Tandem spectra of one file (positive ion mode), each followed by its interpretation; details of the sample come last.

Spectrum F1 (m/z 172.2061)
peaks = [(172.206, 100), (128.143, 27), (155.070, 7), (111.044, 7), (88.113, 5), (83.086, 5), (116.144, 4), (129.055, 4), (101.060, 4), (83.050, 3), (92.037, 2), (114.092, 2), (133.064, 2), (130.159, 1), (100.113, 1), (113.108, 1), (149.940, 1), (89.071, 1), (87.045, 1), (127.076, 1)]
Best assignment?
Likely formula C11H25N ([M+H]+, ion C11H26N+). Class: Organonitrogen compounds. Retention 8.8 min.
Peak formulas, by exact mass: 83.086: C6H11+ (C5H15N lost); 88.113: C5H14N+ (C6H12 lost); 100.113: C6H14N+ (C5H12 lost); 116.144: C7H18N+ (C4H8 lost); 128.143: C8H18N+ (C3H8 lost); 130.159: C8H20N+ (C3H6 lost); 172.206: C11H26N+ precursor

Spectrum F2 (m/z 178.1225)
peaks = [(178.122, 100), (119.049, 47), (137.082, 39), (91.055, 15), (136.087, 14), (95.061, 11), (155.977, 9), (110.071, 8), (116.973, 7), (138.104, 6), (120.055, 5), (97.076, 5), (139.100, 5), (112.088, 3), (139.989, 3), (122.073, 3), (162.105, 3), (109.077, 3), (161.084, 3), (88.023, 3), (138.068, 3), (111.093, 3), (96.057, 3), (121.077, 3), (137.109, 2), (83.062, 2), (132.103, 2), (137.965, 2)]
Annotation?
The ion is C11H16NO+. Retention 8.8 min.

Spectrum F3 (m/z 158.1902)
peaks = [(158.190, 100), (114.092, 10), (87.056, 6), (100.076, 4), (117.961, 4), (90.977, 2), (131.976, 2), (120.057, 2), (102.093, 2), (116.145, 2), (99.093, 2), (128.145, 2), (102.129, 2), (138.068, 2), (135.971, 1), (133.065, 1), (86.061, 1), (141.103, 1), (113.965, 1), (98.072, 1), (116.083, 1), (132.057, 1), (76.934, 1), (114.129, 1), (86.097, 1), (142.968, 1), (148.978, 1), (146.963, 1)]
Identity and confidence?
Fragments with one fitting formula: 128.145 C8H18N+, 116.145 C7H18N+, 114.129 C7H16N+, 102.129 C6H16N+, 86.097 C5H12N+. No confident formula. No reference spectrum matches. Retention 8.8 min.

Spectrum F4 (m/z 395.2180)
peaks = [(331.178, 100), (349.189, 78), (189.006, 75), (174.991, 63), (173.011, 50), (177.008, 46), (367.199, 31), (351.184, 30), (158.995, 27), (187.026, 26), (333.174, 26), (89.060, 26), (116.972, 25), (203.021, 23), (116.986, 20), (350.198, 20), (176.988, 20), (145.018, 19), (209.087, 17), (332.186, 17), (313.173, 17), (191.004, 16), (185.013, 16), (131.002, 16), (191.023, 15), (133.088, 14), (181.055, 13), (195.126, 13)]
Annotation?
Mass differences fit CH3NO to 350.198. Fragments with one fitting formula: 89.060 C4H9O2+. Commonly read as 89.060 (polyethylene glycol unit), though other structures fit. No confident formula. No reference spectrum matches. Retention 8.8 min.

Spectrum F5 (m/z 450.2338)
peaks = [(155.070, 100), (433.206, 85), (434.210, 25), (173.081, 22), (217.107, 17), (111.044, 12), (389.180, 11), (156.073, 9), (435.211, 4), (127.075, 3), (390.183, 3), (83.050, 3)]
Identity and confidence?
[M+NH4]+ of C20H32O10, probably 1,4,7,14,17,20-hexaoxacyclohexacosane-8,13,21,26-tetrone, O=C1CCCCC(=O)OCCOCCOC(=O)CCCCC(=O)OCCOCCO1. Class: Carboxylic acids and derivatives. Retention 8.8 min.
Candidates for C20H32O10 [M+NH4]+, with the chance of each: 1,4,7,14,17,20-hexaoxacyclohexacosane-8,13,21,26-tetrone, O=C1CCCCC(=O)OCCOCCOC(=O)CCCCC(=O)OCCOCCO1: 0.74; not listed: 0.26
Peak formulas, by exact mass: 111.044: C6H7O2+; 155.070: C8H11O3+; 173.081: C8H13O4+; 217.107: C10H17O5+; 389.180: C18H29O9+ (C2H7NO lost); 433.206: C20H33O10+ (NH3 lost)

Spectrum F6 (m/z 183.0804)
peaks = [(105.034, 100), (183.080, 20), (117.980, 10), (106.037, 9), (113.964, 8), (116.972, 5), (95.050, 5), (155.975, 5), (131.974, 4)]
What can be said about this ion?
Ion formula probably C11H12NaO+. This ion alone may not settle the call. Retention 8.8 min.
Peak formulas, by exact mass: 95.050: C6H7O+ (C5H5Na lost); 105.034: C7H5O+ (C4H7Na lost); 183.080: C11H12NaO+ precursor

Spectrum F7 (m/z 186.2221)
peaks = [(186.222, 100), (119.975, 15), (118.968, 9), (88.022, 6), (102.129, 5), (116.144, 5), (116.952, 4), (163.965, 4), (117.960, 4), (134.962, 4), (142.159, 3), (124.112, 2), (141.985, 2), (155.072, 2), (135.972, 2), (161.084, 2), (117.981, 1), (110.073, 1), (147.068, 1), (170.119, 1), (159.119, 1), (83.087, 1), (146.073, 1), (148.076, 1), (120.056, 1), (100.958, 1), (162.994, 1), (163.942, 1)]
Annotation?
Ion formula probably C12H28N+. May be an in-source fragment. Retention 8.8 min.

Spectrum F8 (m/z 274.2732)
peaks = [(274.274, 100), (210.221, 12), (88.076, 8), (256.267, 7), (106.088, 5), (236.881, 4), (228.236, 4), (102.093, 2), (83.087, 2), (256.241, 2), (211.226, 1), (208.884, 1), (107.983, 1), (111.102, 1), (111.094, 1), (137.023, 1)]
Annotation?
Ion formula probably C16H36NO2+. A better scan would help confirm this. Retention 8.8 min.
Peak formulas, by exact mass: 83.087: C6H11+ (C10H25NO2 lost); 210.221: C14H28N+ (C2H8O2 lost); 228.236: C14H30NO+ (C2H6O lost); 256.267: C16H34NO+ (H2O lost); 274.274: C16H36NO2+ precursor

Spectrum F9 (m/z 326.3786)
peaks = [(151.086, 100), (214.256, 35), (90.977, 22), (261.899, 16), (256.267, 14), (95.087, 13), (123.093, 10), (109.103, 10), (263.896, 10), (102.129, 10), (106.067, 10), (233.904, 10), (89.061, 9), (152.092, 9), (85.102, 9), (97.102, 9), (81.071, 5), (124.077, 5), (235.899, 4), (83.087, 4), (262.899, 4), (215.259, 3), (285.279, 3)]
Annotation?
Ion formula probably C22H48N+. This spectrum alone may not be enough to confirm it. Retention 8.9 min.

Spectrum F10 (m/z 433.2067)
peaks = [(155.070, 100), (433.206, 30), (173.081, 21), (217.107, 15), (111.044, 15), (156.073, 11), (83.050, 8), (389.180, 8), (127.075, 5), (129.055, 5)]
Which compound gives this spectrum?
[M+H]+ of C20H32O10; best candidate, uncertain: 1,4,7,14,17,20-hexaoxacyclohexacosane-8,13,21,26-tetrone, O=C1CCCCC(=O)OCCOCCOC(=O)CCCCC(=O)OCCOCCO1. Class: Carboxylic acids and derivatives. Retention 8.8 min.
Candidates for C20H32O10 [M+H]+, with the chance of each: 1,4,7,14,17,20-hexaoxacyclohexacosane-8,13,21,26-tetrone, O=C1CCCCC(=O)OCCOCCOC(=O)CCCCC(=O)OCCOCCO1: 0.67; not listed: 0.33
Peak formulas, by exact mass: 83.050: C5H7O+; 111.044: C6H7O2+; 127.075: C7H11O2+; 129.055: C6H9O3+; 155.070: C8H11O3+; 173.081: C8H13O4+; 217.107: C10H17O5+; 389.180: C18H29O9+ (C2H4O lost); 433.206: C20H33O10+ precursor

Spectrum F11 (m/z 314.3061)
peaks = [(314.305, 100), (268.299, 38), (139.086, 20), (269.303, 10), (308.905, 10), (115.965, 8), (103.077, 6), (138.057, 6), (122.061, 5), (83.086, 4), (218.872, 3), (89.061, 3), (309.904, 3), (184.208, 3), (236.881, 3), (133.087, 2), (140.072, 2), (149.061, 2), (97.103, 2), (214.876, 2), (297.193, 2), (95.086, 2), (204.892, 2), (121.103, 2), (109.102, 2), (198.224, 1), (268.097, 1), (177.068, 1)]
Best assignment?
Ion formula probably C19H40NO2+. This spectrum alone may not be enough to confirm it. Retention 8.8 min.

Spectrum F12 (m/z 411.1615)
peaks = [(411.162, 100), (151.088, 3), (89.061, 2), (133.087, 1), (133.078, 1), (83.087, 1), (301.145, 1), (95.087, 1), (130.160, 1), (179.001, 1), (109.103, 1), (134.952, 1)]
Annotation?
The ion is C18H28NaO9+. This ion alone may not settle the call. Retention 8.7 min.

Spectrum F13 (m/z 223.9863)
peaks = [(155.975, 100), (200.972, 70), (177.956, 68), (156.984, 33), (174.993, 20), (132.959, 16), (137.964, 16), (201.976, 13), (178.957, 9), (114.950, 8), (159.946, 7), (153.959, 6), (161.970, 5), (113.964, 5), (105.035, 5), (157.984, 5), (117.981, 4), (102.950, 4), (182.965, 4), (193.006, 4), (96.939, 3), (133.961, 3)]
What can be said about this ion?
Reads as inorganic or metal-containing ion. Retention 8.8 min.

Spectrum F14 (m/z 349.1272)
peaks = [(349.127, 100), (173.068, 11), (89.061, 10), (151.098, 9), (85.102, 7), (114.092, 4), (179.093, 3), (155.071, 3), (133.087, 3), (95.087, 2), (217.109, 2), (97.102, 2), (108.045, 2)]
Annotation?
Fragments with one fitting formula: 97.102 C7H13+, 95.087 C7H11+, 89.061 C4H9O2+, 85.102 C6H13+. Commonly read as 89.061 (polyethylene glycol unit), though other structures fit. Candidate ion formulas, none certain: C13H21N2O9+ (100% of fragment height). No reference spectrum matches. Retention 8.8 min.

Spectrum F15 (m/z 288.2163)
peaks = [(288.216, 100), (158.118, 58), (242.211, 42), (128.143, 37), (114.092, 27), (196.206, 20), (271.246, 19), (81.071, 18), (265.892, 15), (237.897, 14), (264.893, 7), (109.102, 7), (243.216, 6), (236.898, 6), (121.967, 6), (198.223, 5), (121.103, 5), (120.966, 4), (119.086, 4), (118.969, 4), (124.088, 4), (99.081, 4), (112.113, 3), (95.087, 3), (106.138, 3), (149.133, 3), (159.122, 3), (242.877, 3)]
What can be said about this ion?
Mass differences fit CH2O2 to 242.211. Candidate ion formulas, none certain: C15H30NO4+ (63% of fragment height). Top candidate: [M+H]+ of C15H29NO4. If C15H30NO4+: fragments: 242.211 C14H28NO2+, 198.223 C13H28N+, 196.206 C13H26N+, 158.118 C8H16NO2+, 149.133 C11H17+, 128.143 C8H18N+, 121.103 C9H13+, 119.086 C9H11+, 114.092 C6H12NO+, 112.113 C7H14N+, 109.102 C8H13+, 99.081 C6H11O+, 95.087 C7H11+, 81.071 C6H9+. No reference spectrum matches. Retention 8.8 min.

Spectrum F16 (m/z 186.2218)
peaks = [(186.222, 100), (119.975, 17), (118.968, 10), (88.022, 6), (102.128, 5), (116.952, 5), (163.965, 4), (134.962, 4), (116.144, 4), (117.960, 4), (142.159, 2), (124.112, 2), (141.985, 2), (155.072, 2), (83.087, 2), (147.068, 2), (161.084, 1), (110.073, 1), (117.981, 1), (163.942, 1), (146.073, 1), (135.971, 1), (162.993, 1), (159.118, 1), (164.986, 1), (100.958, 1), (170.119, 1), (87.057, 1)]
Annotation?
Ion formula probably C12H28N+. May be an in-source fragment. Retention 8.8 min.

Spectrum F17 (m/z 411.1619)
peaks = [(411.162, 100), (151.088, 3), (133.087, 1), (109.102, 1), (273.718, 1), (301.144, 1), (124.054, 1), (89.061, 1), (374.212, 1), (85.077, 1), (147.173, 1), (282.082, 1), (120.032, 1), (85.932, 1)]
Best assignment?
The ion is C18H28NaO9+. This ion alone may not settle the call. Retention 8.8 min.

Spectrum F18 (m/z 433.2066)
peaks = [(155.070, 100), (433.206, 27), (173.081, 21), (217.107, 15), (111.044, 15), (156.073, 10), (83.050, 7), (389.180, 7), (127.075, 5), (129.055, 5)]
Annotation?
[M+H]+ of C20H32O10; best candidate, uncertain: 1,4,7,14,17,20-hexaoxacyclohexacosane-8,13,21,26-tetrone, O=C1CCCCC(=O)OCCOCCOC(=O)CCCCC(=O)OCCOCCO1. Class: Carboxylic acids and derivatives. Retention 8.7 min.
Candidates for C20H32O10 [M+H]+, with the chance of each: 1,4,7,14,17,20-hexaoxacyclohexacosane-8,13,21,26-tetrone, O=C1CCCCC(=O)OCCOCCOC(=O)CCCCC(=O)OCCOCCO1: 0.67; not listed: 0.33
Peak formulas, by exact mass: 83.050: C5H7O+; 111.044: C6H7O2+; 127.075: C7H11O2+; 129.055: C6H9O3+; 155.070: C8H11O3+; 173.081: C8H13O4+; 217.107: C10H17O5+; 389.180: C18H29O9+ (C2H4O lost); 433.206: C20H33O10+ precursor

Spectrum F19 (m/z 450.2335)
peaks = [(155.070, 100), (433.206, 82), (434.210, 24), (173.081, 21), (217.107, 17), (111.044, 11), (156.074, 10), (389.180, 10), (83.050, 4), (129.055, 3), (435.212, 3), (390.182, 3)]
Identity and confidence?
[M+NH4]+ of C20H32O10, probably 1,4,7,14,17,20-hexaoxacyclohexacosane-8,13,21,26-tetrone, O=C1CCCCC(=O)OCCOCCOC(=O)CCCCC(=O)OCCOCCO1. Class: Carboxylic acids and derivatives. Retention 8.7 min.
Candidates for C20H32O10 [M+NH4]+, with the chance of each: 1,4,7,14,17,20-hexaoxacyclohexacosane-8,13,21,26-tetrone, O=C1CCCCC(=O)OCCOCCOC(=O)CCCCC(=O)OCCOCCO1: 0.74; not listed: 0.26
Peak formulas, by exact mass: 111.044: C6H7O2+; 155.070: C8H11O3+; 173.081: C8H13O4+; 217.107: C10H17O5+; 389.180: C18H29O9+ (C2H7NO lost); 433.206: C20H33O10+ (NH3 lost)

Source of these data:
Source: Homo sapiens
Acquired on: Q Exactive
Study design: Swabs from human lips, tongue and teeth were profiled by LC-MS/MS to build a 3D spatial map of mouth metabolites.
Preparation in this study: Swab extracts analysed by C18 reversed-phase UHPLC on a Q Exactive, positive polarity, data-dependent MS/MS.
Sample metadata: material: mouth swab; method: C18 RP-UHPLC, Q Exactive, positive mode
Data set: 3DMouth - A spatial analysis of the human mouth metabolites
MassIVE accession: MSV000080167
